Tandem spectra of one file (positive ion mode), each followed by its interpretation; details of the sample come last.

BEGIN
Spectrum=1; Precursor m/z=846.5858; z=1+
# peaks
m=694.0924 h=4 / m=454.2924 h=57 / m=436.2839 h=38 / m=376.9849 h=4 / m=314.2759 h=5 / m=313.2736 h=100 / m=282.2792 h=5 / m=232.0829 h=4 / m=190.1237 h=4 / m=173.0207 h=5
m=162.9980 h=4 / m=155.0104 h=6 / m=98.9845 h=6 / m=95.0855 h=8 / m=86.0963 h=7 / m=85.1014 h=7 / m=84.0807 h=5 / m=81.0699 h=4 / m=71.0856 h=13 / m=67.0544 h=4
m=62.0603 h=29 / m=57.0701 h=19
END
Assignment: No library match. No confident formula. Fragments with one fitting formula: 95.0855 C7H11+, 86.0963 C5H12N+, 85.1014 C6H13+, 71.0856 C5H11+, 62.0603 C2H8NO+, 57.0701 C4H9+. Observed at 445 s.

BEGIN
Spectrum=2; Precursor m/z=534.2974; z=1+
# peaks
m=534.2911 h=12 [C24H50KNO7P+ (precursor)] / m=481.2842 h=3 / m=475.2224 h=19 [C21H41KO7P+ (C3H9N lost)] / m=463.2697 h=3 / m=462.2688 h=3 / m=337.2743 h=3 / m=263.2373 h=8 [C18H31O+] / m=245.2258 h=5 [C18H29+] / m=184.0735 h=3 / m=145.1004 h=2
m=135.1166 h=2 / m=133.1006 h=2 / m=126.0219 h=6 / m=123.1166 h=3 / m=121.1012 h=4 / m=119.0854 h=4 [C9H11+] / m=109.1012 h=7 [C8H13+] / m=107.0857 h=4 [C8H11+] / m=105.0696 h=3 / m=104.1070 h=100 [C5H14NO+]
m=95.0856 h=12 [C7H11+] / m=93.0699 h=4 [C7H9+] / m=91.0542 h=3 / m=86.0964 h=26 [C5H12N+] / m=83.0856 h=4 [C6H11+] / m=81.0701 h=10 [C6H9+] / m=79.0541 h=3 / m=71.0732 h=3 / m=70.0652 h=3 / m=69.0699 h=6 [C5H9+]
m=67.0543 h=7 [C5H7+] / m=60.0811 h=4 / m=55.0545 h=4 [C4H7+]
END
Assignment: Likely the lipid LPC 16:0 (C24H50NO7P, [M+K]+). Another ion of the same compound would help confirm this. Estimated probability 0.76. Observed at 449 s.

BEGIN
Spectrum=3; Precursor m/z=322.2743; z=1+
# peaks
m=322.2738 h=11 [C20H36NO2+ (precursor)] / m=305.2482 h=2 / m=304.2639 h=4 / m=262.2529 h=20 [C18H32N+ (C2H4O2 lost)] / m=261.2216 h=2 / m=243.2106 h=3 / m=161.1326 h=2 / m=135.1169 h=3 / m=133.1016 h=3 / m=123.1173 h=3
m=121.1013 h=4 / m=119.0853 h=4 [C9H11+] / m=117.0701 h=2 / m=109.1013 h=6 [C8H13+] / m=108.0809 h=2 / m=107.0855 h=8 [C8H11+] / m=105.0699 h=4 [C8H9+] / m=95.0855 h=11 [C7H11+] / m=94.0652 h=5 [C6H8N+] / m=93.0700 h=11 [C7H9+]
m=91.0541 h=7 [C7H7+] / m=83.0852 h=3 / m=82.0654 h=3 / m=81.0699 h=18 [C6H9+] / m=79.0543 h=11 [C6H7+] / m=69.0700 h=6 [C5H9+] / m=67.0544 h=19 [C5H7+] / m=62.0603 h=100 [C2H8NO+] / m=60.0447 h=3 / m=55.0545 h=7 [C4H7+]
END
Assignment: A weak lead: NAE 18:3, C20H35NO2, [M+H]+. Estimated probability 0.95. Observed at 450 s.

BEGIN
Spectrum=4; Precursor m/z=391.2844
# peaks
m=373.2729 h=45 [C24H37O3+ (H2O lost)] / m=356.2871 h=64 / m=355.2644 h=70 [C24H35O2+ (2 H2O lost)] / m=337.2528 h=21 [C24H33O+ (3 H2O lost)] / m=309.2576 h=100 [C23H33+ (CH6O4 lost)] / m=300.2609 h=20 / m=299.2579 h=23 [C18H35O3+ (C6H4O lost)] / m=215.1786 h=12 [C16H23+] / m=201.1641 h=11 [C15H21+] / m=199.1484 h=15 [C15H19+]
m=161.1327 h=10 [C12H17+] / m=149.1324 h=28 [C11H17+] / m=147.1169 h=17 [C11H15+] / m=145.1012 h=62 [C11H13+] / m=135.1170 h=14 [C10H15+] / m=133.1012 h=13 [C10H13+] / m=131.0855 h=14 [C10H11+] / m=123.0444 h=11 [C7H7O2+] / m=121.1010 h=20 [C9H13+] / m=119.0855 h=22 [C9H11+]
m=114.0913 h=11 / m=113.0963 h=19 [C7H13O+] / m=109.1012 h=31 [C8H13+] / m=107.0857 h=24 [C8H11+] / m=105.0700 h=23 [C8H9+] / m=97.1013 h=18 [C7H13+] / m=95.0855 h=51 [C7H11+] / m=93.0700 h=24 [C7H9+] / m=85.1013 h=28 [C6H13+] / m=83.0855 h=32 [C6H11+]
m=81.0700 h=43 [C6H9+] / m=79.0543 h=15 [C6H7+] / m=69.0700 h=32 [C5H9+] / m=67.0543 h=29 [C5H7+] / m=57.0701 h=16 [C4H9+] / m=55.0545 h=24 [C4H7+]
END
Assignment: C24H39O4+; most likely C24H38O4 as [M+H]+. No structure assigned. Estimated probability 0.89. Observed at 450 s.
Possible structures for C24H38O4 [M+H]+ (probability): 0.30 Apocholic acid, CC(CCC(=O)O)C1CCC2=C3CCC4CC(O)CCC4(C)C3CC(O)C21C; 0.08 CC(CCC(=O)O)C1CCC2C3CCC4CCCCC4(C)C3C(=O)C(O)C12C; 0.06 3beta-Hydroxy-11-oxo-5beta-cholan-24-oic Acid, CC(CCC(=O)O)C1CCC2C3CCC4CC(O)CCC4(C)C3C(=O)CC12C; 0.04 3a,7k-chenodeoxy-cholic-acid, CC(CCC(=O)O)C1CCC2C3C(=O)CC4CC(O)CCC4(C)C3CCC12C; 0.52 something else

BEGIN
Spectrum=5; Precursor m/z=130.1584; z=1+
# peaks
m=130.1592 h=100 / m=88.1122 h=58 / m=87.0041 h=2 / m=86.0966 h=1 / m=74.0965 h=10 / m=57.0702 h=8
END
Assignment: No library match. No confident formula. Losses from the precursor: C3H6 to 88.1122, C4H8 to 74.0965. Fragments with one fitting formula: 88.1122 C5H14N+, 74.0965 C4H12N+, 57.0702 C4H9+. Observed at 486 s.

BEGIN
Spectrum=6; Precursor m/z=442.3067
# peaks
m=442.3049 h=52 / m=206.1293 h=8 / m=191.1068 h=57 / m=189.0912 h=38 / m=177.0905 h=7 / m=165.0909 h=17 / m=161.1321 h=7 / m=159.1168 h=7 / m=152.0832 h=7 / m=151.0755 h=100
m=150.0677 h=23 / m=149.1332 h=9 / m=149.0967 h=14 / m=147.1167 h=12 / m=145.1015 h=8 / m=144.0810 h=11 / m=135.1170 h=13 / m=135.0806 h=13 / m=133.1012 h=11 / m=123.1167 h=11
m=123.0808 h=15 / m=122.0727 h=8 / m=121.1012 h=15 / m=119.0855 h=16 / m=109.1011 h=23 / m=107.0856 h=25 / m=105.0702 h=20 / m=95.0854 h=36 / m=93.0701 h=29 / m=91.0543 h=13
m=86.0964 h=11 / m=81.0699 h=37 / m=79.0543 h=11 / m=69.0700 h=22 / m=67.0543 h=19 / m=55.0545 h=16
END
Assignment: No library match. Ranked ion formulas (unconfirmed): C26H40N3O3+ (score 0.88, explains 100%); C24H45NO4P+ (score 0.12, explains 100%). If right, neutral C26H39N3O3, [M+H]+. Under C26H40N3O3+: fragment formulas: 206.1293 C11H16N3O+, 191.1068 C12H15O2+, 189.0912 C12H13O2+, 177.0905 C11H13O2+, 165.0909 C10H13O2+, 161.1321 C12H17+, 159.1168 C12H15+, 151.0755 C9H11O2+, 149.1332 C11H17+, 149.0967 C10H13O+, 147.1167 C11H15+, 145.1015 C11H13+, 144.0810 C10H10N+, 135.1170 C10H15+, 135.0806 C9H11O+, 133.1012 C10H13+, 123.1167 C9H15+, 123.0808 C8H11O+, 121.1012 C9H13+, 119.0855 C9H11+, 109.1011 C8H13+, 107.0856 C8H11+, 105.0702 C8H9+, 95.0854 C7H11+, 93.0701 C7H9+, 91.0543 C7H7+, 86.0964 C5H12N+, 81.0699 C6H9+, 79.0543 C6H7+, 69.0700 C5H9+, 67.0543 C5H7+, 55.0545 C4H7+. Observed at 498 s.

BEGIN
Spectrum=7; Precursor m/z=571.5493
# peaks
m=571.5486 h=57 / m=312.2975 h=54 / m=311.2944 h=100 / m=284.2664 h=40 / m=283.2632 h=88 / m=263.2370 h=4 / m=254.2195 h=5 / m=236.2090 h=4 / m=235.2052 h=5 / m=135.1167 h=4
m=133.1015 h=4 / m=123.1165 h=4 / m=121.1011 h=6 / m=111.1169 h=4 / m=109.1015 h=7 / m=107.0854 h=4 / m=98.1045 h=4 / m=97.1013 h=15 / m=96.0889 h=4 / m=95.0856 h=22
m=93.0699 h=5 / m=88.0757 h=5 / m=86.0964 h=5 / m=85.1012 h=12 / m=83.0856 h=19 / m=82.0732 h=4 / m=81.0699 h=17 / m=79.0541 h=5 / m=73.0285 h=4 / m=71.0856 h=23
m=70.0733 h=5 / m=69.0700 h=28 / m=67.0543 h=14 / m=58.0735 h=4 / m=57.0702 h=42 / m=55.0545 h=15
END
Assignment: C35H72NO4+; most likely C35H68O4 as [M+NH4]+. No structure assigned. What was isolated is the M+1 isotope of that ion. Estimated probability 0.76. Observed at 508 s.

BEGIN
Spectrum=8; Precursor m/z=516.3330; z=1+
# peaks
m=485.2892 h=6 [C29H41O6+ (CH5N lost)] / m=337.2010 h=5 [C19H29O5+] / m=299.2577 h=3 / m=189.1122 h=20 [C9H17O4+] / m=171.1018 h=16 [C9H15O3+] / m=169.0864 h=2 / m=153.0910 h=8 [C9H13O2+] / m=149.0963 h=28 [C10H13O+] / m=147.1177 h=2 / m=147.0806 h=3
m=133.1013 h=100 [C10H13+] / m=127.0754 h=8 [C7H11O2+] / m=125.0962 h=3 / m=111.0806 h=6 [C7H11O+] / m=109.0651 h=4 / m=105.0700 h=4 [C8H9+] / m=95.0855 h=2 / m=93.0701 h=4 [C7H9+] / m=91.0543 h=18 [C7H7+] / m=85.0648 h=13 [C5H9O+]
m=85.0286 h=5 [C4H5O2+] / m=83.0857 h=3 / m=83.0495 h=3 / m=81.0699 h=6 [C6H9+] / m=79.0543 h=7 [C6H7+] / m=73.0285 h=3 / m=69.0700 h=6 [C5H9+] / m=69.0336 h=4 [C4H5O+] / m=67.0544 h=3 / m=57.0702 h=8 [C4H9+]
m=57.0338 h=4 [C3H5O+] / m=55.0545 h=3
END
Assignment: C30H46NO6+; most likely C30H42O6 as [M+NH4]+. No structure assigned. Estimated probability 0.75. Observed at 523 s.

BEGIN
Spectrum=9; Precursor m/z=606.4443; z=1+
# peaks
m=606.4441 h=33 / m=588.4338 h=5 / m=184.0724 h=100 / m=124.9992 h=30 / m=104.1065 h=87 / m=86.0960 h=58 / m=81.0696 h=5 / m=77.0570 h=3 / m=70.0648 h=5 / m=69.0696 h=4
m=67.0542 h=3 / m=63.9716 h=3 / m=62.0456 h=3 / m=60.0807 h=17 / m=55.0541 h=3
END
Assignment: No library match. No confident formula. Fragments with one fitting formula: 104.1065 C5H14NO+, 86.0960 C5H12N+, 60.0807 C3H10N+. Observed at 548 s.

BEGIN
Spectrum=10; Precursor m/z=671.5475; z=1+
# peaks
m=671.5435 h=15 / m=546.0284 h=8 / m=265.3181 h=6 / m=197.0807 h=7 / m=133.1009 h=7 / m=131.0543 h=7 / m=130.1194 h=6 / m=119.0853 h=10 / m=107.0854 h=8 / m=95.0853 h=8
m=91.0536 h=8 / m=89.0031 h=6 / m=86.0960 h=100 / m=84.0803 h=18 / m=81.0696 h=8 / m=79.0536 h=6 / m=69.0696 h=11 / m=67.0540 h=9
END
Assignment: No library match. No confident formula. Fragments with one fitting formula: 133.1009 C10H13+, 119.0853 C9H11+, 107.0854 C8H11+, 95.0853 C7H11+, 91.0536 C7H7+, 86.0960 C5H12N+, 84.0803 C5H10N+, 81.0696 C6H9+, 79.0536 C6H7+, 69.0696 C5H9+, 67.0540 C5H7+. Observed at 571 s.

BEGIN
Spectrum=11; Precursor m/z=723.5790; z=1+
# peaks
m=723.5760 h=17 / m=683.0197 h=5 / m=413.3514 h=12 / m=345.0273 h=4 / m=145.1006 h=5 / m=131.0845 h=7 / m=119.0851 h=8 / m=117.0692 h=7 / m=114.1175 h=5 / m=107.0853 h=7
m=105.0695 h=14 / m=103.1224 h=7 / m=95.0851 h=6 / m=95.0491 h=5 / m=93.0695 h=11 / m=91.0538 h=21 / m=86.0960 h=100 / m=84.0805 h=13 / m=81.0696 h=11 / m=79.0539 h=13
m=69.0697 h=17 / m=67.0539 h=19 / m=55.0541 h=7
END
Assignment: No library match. No confident formula. Fragments with one fitting formula: 119.0851 C9H11+, 117.0692 C9H9+, 107.0853 C8H11+, 105.0695 C8H9+, 103.1224 C5H15N2+, 95.0851 C7H11+, 93.0695 C7H9+, 91.0538 C7H7+, 86.0960 C5H12N+, 84.0805 C5H10N+, 81.0696 C6H9+, 79.0539 C6H7+, 69.0697 C5H9+, 67.0539 C5H7+, 55.0541 C4H7+. Observed at 586 s.

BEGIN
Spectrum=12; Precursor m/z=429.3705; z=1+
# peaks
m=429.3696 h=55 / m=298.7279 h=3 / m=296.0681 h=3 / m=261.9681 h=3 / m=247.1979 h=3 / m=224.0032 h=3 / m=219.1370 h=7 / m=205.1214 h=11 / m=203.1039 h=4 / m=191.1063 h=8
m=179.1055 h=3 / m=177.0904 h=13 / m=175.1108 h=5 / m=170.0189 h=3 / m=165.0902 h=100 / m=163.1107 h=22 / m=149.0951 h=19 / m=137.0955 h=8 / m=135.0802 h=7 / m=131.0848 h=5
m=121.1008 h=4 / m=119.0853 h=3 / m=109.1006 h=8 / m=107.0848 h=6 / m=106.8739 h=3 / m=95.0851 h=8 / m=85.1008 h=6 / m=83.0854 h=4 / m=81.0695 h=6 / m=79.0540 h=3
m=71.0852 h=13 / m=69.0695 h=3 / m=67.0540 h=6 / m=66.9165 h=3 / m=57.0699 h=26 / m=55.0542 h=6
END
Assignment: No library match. No confident formula. Fragments with one fitting formula: 109.1006 C8H13+, 107.0848 C8H11+, 95.0851 C7H11+, 85.1008 C6H13+, 81.0695 C6H9+, 71.0852 C5H11+, 67.0540 C5H7+, 57.0699 C4H9+, 55.0542 C4H7+. Observed at 599 s.

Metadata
Sample origin: Mus musculus
Acquired on: Q Exactive
This injection: strain: C57BL/6J; method: Q Exactive; material: feces
Study: Hyperglycemic Gut Antibiotic Resilience
Repository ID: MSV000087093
